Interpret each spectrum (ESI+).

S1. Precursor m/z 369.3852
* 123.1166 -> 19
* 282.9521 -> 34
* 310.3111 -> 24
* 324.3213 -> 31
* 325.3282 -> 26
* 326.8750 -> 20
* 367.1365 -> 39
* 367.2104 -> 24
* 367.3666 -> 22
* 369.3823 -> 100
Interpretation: Best ion formula, uncertain: C23H49N2O+. Observed at 9.5 min.

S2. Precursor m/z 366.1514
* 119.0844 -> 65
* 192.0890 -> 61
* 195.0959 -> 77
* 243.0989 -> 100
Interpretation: Best ion formula, uncertain: C16H25NNaO7+. This ion alone may not settle the call. Observed at 9.6 min.
Peak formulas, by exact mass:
119.0844 C9H11+
195.0959 C9H16NaO3+

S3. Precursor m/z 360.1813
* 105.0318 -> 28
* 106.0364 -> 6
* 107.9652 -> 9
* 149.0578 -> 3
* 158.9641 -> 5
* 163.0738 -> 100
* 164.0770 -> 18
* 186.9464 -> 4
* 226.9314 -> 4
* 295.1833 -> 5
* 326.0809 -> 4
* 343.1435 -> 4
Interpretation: [M+NH4]+ of C20H22O5; probably Di(propylene glycol) dibenzoate, CC(COCC(C)OC(=O)c1ccccc1)OC(=O)c1ccccc1 or a near isomer. Likely class: Benzene and substituted derivatives. This scan alone may not settle the call. Observed at 9.8 min.
Ranked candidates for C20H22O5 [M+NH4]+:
Di(propylene glycol) dibenzoate, CC(COCC(C)OC(=O)c1ccccc1)OC(=O)c1ccccc1 (0.42)
2-(2-benzoyloxypropoxy)propyl benzoate, CC(COC(=O)c1ccccc1)OCC(C)OC(=O)c1ccccc1 (0.17)
2-(1-benzoyloxypropan-2-yloxy)propyl benzoate, CC(COC(=O)c1ccccc1)OC(C)COC(=O)c1ccccc1 (0.09)
3-(3-benzoyloxypropoxy)propyl benzoate, O=C(OCCCOCCCOC(=O)c1ccccc1)c1ccccc1 (0.07)
none of these (0.25)
Peak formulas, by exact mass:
105.0318 C7H5O+
163.0738 C10H11O2+

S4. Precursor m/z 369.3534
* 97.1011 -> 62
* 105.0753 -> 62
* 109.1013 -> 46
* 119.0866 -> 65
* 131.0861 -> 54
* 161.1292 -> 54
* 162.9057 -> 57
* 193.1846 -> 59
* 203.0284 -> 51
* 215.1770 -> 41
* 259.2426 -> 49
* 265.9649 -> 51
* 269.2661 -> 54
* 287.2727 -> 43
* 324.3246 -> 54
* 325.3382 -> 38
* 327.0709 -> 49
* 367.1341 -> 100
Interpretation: Best ion formula, uncertain: C27H45+. This scan alone may not settle the call. Observed at 9.8 min.

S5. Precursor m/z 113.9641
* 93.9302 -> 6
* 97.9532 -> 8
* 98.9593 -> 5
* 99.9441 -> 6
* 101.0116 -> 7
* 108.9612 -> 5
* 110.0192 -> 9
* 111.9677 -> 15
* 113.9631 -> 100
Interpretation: Likely inorganic or metal-containing ion. Observed at 9.9 min.

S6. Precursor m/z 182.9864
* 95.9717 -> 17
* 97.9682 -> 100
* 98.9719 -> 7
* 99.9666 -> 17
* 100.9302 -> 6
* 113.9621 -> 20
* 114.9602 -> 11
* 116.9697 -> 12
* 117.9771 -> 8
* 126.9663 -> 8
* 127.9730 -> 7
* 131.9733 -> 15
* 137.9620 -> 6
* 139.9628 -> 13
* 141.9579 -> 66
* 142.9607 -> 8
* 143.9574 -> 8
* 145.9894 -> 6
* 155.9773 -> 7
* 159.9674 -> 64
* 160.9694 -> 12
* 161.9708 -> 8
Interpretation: Likely inorganic or metal-containing ion. Observed at 9.9 min.

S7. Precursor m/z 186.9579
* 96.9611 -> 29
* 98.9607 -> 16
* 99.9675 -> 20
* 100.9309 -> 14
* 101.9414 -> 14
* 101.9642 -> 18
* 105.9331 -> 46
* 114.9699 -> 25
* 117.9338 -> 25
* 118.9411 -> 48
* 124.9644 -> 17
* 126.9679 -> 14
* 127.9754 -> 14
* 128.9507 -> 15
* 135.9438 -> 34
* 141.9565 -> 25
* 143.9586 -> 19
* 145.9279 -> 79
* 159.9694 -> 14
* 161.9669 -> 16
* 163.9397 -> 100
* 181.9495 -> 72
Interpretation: Likely inorganic or metal-containing ion. This scan alone may not settle the call. Observed at 10.0 min.

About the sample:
Sample origin: Homo sapiens
Instrument: maXis
Preparation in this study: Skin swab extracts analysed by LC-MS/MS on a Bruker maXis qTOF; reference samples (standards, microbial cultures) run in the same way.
Sample: material: skin swab
Project: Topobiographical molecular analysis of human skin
